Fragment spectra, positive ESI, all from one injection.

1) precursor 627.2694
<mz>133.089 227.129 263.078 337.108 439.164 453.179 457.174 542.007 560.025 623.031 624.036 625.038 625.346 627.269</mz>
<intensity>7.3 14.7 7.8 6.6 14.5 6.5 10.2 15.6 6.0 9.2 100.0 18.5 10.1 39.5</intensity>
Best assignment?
Ion formula probably C36H39N2O8+. This ion alone may not settle the call. Some main peaks are unassigned, so the spectrum may be mixed. RT 338 s.

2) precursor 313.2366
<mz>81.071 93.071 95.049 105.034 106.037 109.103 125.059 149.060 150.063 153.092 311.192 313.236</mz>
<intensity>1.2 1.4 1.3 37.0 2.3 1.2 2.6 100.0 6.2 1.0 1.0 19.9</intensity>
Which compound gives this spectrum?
Ion formula probably C18H33O4+. The call may need more than this one scan. Estimated probability 0.52. RT 392 s.
Annotated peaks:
105.034 C7H5O+
149.060 C9H9O2+
313.236 C18H33O4+ (precursor)

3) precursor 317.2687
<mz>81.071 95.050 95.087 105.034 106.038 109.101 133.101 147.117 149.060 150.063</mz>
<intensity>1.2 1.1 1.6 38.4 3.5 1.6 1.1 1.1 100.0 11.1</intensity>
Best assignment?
C18H37O4+; most likely C18H36O4 as [M+H]+. No structure assigned. RT 366 s.

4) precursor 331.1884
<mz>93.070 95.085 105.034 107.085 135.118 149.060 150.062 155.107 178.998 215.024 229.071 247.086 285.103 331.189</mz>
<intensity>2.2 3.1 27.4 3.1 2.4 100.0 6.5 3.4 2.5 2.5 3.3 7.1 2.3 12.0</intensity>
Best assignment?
[M+Na]+ of C18H28O4; best candidate, uncertain: 2-(2-heptoxyethoxy)ethyl benzoate, CCCCCCCOCCOCCOC(=O)c1ccccc1. Estimated probability 0.55. RT 356 s.
Ranked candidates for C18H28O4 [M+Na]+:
2-(2-heptoxyethoxy)ethyl benzoate, CCCCCCCOCCOCCOC(=O)c1ccccc1 55%
something else 45%
Annotated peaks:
105.034 C7H5O+
149.060 C9H9O2+
331.189 C18H28NaO4+ (precursor)

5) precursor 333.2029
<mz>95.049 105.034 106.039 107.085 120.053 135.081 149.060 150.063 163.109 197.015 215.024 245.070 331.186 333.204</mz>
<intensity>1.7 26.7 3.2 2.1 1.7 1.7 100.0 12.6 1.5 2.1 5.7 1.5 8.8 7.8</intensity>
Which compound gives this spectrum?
Ion formula probably C20H29O4+. May be an in-source fragment. Estimated probability 0.61. RT 382 s.
Annotated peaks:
105.034 C7H5O+
149.060 C9H9O2+
333.204 C20H29O4+ (precursor)

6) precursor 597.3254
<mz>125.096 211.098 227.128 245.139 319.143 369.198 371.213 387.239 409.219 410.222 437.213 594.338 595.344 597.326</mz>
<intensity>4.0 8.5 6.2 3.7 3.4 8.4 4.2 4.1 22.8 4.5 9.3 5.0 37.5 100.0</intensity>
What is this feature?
Ion formula C29H50NaO11+; adduct and structure open. RT 344 s.

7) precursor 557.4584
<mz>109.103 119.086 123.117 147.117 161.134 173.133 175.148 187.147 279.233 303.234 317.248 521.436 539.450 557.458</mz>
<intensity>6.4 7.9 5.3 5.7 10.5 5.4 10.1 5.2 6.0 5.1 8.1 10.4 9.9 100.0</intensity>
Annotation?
Ion formula probably C36H61O4+. Estimated probability 0.89. RT 395 s.
Annotated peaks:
119.086 C9H11+
123.117 C9H15+
147.117 C11H15+
173.133 C13H17+
175.148 C13H19+
187.147 C14H19+
279.233 C18H31O2+
303.234 C20H31O2+
317.248 C21H33O2+
521.436 C36H57O2+
539.450 C36H59O3+
557.458 C36H61O4+ (precursor)

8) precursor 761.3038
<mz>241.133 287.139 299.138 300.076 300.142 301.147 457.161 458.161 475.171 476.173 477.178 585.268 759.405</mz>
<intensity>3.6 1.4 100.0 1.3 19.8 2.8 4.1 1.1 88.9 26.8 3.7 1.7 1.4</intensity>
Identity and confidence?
Ion formula probably C39H45N4O12+. Estimated probability 0.69. RT 334 s.
Ranked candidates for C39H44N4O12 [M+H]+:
Bilirubin glucuronide, C=CC1=C(C)C(=Cc2[nH]c(Cc3[nH]c(C=C4NC(=O)C(C)=C4C=C)c(C)c3CCC(=O)O)c(CCC(=O)OC3OC(C(=O)O)C(O)C(O)C3O)c2C)NC1=O 30%
mono(glucosyluronic acid)bilirubin, C=CC1=C(C)C(=Cc2[nH]c(Cc3[nH]c(C=C4NC(=O)C(C)=C4C=C)c(C)c3CCC(=O)OC3OC(C(=O)O)C(O)C(O)C3O)c(CCC(=O)O)c2C)NC1=O 12%
C=CC1=C(C)C(=Cc2[nH]c(Cc3[nH]c(C=C4NC(=O)C(C)=C4C=C)c(C)c3CCC(=O)O)c(CCC(=O)OC3C(O)OC(C(=O)O)C(O)C3O)c2C)NC1=O 8%
something else 50%
Annotated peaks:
299.138 C17H19N2O3+

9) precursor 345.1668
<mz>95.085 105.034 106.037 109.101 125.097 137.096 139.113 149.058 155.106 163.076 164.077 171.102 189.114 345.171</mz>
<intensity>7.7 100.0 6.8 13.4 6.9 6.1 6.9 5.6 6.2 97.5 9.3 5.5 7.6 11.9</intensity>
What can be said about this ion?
By mass alone: 139.113 C9H15O+, 109.101 C8H13+. No formula scored well. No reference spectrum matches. RT 348 s.

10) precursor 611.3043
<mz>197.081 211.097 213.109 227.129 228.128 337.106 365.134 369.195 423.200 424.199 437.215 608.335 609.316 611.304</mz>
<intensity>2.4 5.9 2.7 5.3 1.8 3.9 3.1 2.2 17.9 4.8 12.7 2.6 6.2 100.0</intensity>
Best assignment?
Ion formula probably C29H48NaO12+. RT 338 s.
Annotated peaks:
197.081 C10H13O4+
211.097 C11H15O4+
213.109 C9H18NaO4+
227.129 C12H19O4+
611.304 C29H48NaO12+ (precursor)

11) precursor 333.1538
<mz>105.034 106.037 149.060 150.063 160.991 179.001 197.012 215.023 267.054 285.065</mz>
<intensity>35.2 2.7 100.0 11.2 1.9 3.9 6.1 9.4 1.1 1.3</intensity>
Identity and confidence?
[M+NH4]+ of C18H18O5; best candidate, uncertain: Diethylene glycol dibenzoate, O=C(OCCOCCOC(=O)c1ccccc1)c1ccccc1. The selected precursor is its M+1 isotope peak. Estimated probability 0.64. RT 359 s.

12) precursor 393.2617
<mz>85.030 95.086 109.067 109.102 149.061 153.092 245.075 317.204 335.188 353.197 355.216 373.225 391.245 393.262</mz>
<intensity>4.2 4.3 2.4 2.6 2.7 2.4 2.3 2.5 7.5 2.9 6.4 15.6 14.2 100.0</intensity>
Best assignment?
By mass alone: 109.102 C8H13+, 95.086 C7H11+, 85.030 C4H5O2+. No formula scored well. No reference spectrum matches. RT 373 s.

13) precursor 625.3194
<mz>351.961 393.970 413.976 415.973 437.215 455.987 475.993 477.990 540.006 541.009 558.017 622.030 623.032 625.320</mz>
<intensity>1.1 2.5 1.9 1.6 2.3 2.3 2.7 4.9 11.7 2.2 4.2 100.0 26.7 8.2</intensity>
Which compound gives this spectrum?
Ion formula probably C30H50NaO12+. This scan alone may not settle the call. Some main peaks are unassigned, so the spectrum may be mixed. RT 349 s.

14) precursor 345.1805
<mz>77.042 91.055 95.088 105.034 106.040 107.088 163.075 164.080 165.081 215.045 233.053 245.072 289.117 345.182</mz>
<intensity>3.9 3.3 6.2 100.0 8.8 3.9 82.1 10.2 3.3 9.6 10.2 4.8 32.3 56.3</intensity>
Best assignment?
C15H31NaO5P+; most likely C15H31O5P as [M+Na]+. No structure assigned. This scan alone may not settle the call. Estimated probability 0.72. RT 387 s.
Ranked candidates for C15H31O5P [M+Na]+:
butyl 3-dibutoxyphosphorylpropanoate, CCCCOC(=O)CCP(=O)(OCCCC)OCCCC 33%
butyl 2-dibutoxyphosphorylpropanoate, CCCCOC(=O)C(C)P(=O)(OCCCC)OCCCC 5%
something else 62%
Annotated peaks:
105.034 C7H5O+
163.075 C10H11O2+
215.045 C7H13NaO4P+
233.053 C7H15NaO5P+
289.117 C11H23NaO5P+
345.182 C15H31NaO5P+ (precursor)

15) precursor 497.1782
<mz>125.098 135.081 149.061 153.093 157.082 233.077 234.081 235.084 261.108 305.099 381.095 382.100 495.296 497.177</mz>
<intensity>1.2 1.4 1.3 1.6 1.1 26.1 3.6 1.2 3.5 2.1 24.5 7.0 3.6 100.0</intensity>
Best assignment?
C25H30NaO9+; most likely C25H30O9 as [M+Na]+. No structure assigned. Likely class: Benzene and substituted derivatives. Estimated probability 0.88. RT 339 s.
Annotated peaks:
135.081 C9H11O+
149.061 C9H9O2+
233.077 C11H14NaO4+
261.108 C13H18NaO4+
381.095 C19H18NaO7+
497.177 C25H30NaO9+ (precursor)

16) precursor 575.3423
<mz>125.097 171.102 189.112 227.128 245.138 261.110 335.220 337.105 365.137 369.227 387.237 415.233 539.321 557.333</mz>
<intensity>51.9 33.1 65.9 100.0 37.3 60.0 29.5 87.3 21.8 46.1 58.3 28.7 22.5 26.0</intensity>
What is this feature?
Ion formula probably C29H51O11+. RT 343 s.
Annotated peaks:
125.097 C8H13O+
171.102 C9H15O3+
189.112 C9H17O4+
227.128 C12H19O4+
245.138 C12H21O5+
261.110 C15H17O4+
335.220 C20H31O4+
369.227 C20H33O6+
387.237 C20H35O7+
415.233 C21H35O8+
539.321 C29H47O9+
557.333 C29H49O10+

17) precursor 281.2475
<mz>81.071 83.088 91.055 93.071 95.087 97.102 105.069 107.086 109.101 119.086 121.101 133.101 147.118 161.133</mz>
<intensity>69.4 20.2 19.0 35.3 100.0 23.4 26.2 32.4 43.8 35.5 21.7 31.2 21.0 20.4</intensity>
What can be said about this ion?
Tentatively the lipid FA 18:1;O (C18H34O3, [M+H-H2O]+). Estimated probability 0.56. RT 365 s.
Annotated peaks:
81.071 C6H9+
91.055 C7H7+
93.071 C7H9+
95.087 C7H11+
97.102 C7H13+
105.069 C8H9+
107.086 C8H11+
109.101 C8H13+
119.086 C9H11+
121.101 C9H13+
133.101 C10H13+

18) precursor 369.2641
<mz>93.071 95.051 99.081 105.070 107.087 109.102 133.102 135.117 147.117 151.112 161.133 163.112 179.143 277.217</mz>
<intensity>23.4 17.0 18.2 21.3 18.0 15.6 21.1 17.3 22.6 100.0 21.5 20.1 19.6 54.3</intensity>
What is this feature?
Probably MG 18:3;O, C21H36O5, as [M+H]+. Estimated probability 0.71. RT 380 s.
Annotated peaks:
93.071 C7H9+
99.081 C6H11O+
105.070 C8H9+
107.087 C8H11+
109.102 C8H13+
133.102 C10H13+
135.117 C10H15+
147.117 C11H15+
151.112 C10H15O+
161.133 C12H17+
163.112 C11H15O+
179.143 C12H19O+
277.217 C18H29O2+

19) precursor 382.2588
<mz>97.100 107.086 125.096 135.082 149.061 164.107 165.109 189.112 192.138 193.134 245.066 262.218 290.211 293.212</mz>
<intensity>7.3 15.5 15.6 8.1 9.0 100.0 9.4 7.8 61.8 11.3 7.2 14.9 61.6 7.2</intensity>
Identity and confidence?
Ion formula probably C21H36NO5+. This scan alone may not settle the call. Estimated probability 0.77. RT 358 s.
Annotated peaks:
97.100 C7H13+
107.086 C8H11+
125.096 C8H13O+
135.082 C9H11O+
149.061 C9H9O2+
164.107 C10H14NO+
189.112 C9H17O4+
192.138 C12H18NO+
262.218 C17H28NO+
290.211 C18H28NO2+
293.212 C18H29O3+

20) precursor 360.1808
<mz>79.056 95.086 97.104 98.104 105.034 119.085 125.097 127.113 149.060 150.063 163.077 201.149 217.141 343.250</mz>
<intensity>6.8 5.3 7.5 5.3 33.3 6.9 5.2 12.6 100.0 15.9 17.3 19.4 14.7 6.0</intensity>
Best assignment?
Ion formula probably C20H26NO5+. Estimated probability 0.53. RT 360 s.
Annotated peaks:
95.086 C7H11+
105.034 C7H5O+
119.085 C9H11+
125.097 C8H13O+
127.113 C8H15O+
149.060 C9H9O2+
201.149 C11H21O3+
217.141 C11H21O4+

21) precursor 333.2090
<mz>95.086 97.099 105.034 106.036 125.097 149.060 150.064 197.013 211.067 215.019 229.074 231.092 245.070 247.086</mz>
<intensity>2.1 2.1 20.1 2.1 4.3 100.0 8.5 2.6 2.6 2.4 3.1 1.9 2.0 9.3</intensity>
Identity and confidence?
Ranked ion formulas (unconfirmed): C17H33O4S+ 0.23. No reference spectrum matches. RT 342 s.

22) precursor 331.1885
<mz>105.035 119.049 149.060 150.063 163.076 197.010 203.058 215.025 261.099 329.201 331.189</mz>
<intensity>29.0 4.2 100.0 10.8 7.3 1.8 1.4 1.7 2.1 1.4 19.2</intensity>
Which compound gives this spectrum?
[M+Na]+ of C18H28O4; best candidate, uncertain: 2-(2-heptoxyethoxy)ethyl benzoate, CCCCCCCOCCOCCOC(=O)c1ccccc1. Estimated probability 0.58. RT 384 s.
Ranked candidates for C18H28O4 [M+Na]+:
2-(2-heptoxyethoxy)ethyl benzoate, CCCCCCCOCCOCCOC(=O)c1ccccc1 58%
something else 42%
Annotated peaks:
105.035 C7H5O+
119.049 C8H7O+
149.060 C9H9O2+
163.076 C10H11O2+
331.189 C18H28NaO4+ (precursor)

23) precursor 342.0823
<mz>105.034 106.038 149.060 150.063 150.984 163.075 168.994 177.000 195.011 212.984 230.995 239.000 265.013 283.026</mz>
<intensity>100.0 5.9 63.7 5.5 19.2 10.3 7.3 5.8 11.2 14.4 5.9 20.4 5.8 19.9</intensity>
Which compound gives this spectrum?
Ranked ion formulas (unconfirmed): C8H22N3NaO6PS+ 0.08. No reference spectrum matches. RT 361 s.

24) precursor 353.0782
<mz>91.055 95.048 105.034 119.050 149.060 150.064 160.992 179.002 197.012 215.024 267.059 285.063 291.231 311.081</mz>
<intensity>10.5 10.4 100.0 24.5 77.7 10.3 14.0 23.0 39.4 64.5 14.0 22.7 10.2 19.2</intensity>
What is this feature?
[M+K]+ of C18H18O5, probably Diethylene glycol dibenzoate, O=C(OCCOCCOC(=O)c1ccccc1)c1ccccc1. Likely class: Benzene and substituted derivatives. Estimated probability 0.83. RT 363 s.
Ranked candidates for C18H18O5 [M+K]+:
Diethylene glycol dibenzoate, O=C(OCCOCCOC(=O)c1ccccc1)c1ccccc1 83%
something else 17%
Annotated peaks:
91.055 C7H7+
95.048 C6H7O+
105.034 C7H5O+ benzoyl
119.050 C8H7O+
149.060 C9H9O2+
215.024 C14H8K+

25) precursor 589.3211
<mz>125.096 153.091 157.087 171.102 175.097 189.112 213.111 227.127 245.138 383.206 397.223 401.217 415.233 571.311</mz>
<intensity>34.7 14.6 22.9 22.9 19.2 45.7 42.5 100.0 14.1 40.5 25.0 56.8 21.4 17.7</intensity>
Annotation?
Ion formula probably C29H49O12+. RT 338 s.
Annotated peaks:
125.096 C8H13O+
153.091 C9H13O2+
157.087 C8H13O3+
171.102 C9H15O3+
175.097 C8H15O4+
189.112 C9H17O4+
213.111 C11H17O4+
227.127 C12H19O4+
245.138 C12H21O5+
383.206 C20H31O7+
397.223 C21H33O7+
401.217 C20H33O8+
415.233 C21H35O8+
571.311 C29H47O11+

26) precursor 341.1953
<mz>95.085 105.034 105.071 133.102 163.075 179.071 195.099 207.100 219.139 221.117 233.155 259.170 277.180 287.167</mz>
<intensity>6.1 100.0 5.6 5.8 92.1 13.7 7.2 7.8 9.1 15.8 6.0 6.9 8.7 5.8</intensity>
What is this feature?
Ranked ion formulas (unconfirmed): C18H29O6+ 0.69. If C18H29O6+: assigned ions: 277.180 C17H25O3+, 259.170 C17H23O2+, 233.155 C15H21O2+, 221.117 C13H17O3+, 219.139 C14H19O2+, 207.100 C12H15O3+, 179.071 C10H11O3+, 163.075 C10H11O2+, 133.102 C10H13+, 105.071 C8H9+, 105.034 C7H5O+, 95.085 C7H11+. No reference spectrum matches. RT 347 s.

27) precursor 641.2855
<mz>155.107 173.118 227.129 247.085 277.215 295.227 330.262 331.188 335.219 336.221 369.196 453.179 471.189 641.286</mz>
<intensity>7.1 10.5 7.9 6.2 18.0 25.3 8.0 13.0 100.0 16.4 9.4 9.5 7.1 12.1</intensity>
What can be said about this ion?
Ion formula probably C30H50KO12+. RT 350 s.
Annotated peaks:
155.107 C9H15O2+
173.118 C9H17O3+
227.129 C12H19O4+
277.215 C18H29O2+
295.227 C18H31O3+
335.219 C20H31O4+
471.189 C22H31O11+
641.286 C30H50KO12+ (precursor)

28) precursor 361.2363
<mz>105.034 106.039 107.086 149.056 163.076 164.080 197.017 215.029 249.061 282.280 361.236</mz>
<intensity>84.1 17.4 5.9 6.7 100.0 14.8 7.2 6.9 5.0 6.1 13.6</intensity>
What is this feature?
Ion formula probably C20H34NaO4+. This scan alone may not settle the call. Estimated probability 0.69. RT 398 s.
Annotated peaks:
105.034 C7H5O+
107.086 C8H11+
149.056 C7H10NaO2+
163.076 C10H11O2+
361.236 C20H34NaO4+ (precursor)

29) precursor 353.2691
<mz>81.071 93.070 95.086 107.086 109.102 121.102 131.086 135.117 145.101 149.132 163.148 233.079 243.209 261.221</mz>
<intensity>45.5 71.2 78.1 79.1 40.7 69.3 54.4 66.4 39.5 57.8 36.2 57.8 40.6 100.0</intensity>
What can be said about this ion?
Tentatively the lipid MG 18:3 (C21H36O4, [M+H]+). Estimated probability 0.56. RT 372 s.
Annotated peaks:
81.071 C6H9+
93.070 C7H9+
95.086 C7H11+
107.086 C8H11+
109.102 C8H13+
121.102 C9H13+
131.086 C10H11+
135.117 C10H15+
145.101 C11H13+
149.132 C11H17+
163.148 C12H19+
243.209 C18H27+
261.221 C18H29O+

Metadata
Sample origin: Homo sapiens
Acquired on: maXis
Preparation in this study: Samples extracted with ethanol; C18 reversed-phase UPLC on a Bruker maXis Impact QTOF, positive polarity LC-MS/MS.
Run details: material: feces; clinical group: healthy late preterm infant; method: C18 RP-UPLC maXis Impact positive mode
